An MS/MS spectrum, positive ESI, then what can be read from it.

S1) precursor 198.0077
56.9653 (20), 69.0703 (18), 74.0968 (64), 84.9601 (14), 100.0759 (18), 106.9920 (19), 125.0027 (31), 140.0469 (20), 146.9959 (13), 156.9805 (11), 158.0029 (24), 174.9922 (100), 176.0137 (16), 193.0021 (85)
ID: Likely calcium adduct ion: CaC6H8NO4+. Eluted at 0.4 min.

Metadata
Mass spectrometer: Q Exactive
This injection: method: C18 UHPLC, Q Exactive, positive mode; run type: blank
Project: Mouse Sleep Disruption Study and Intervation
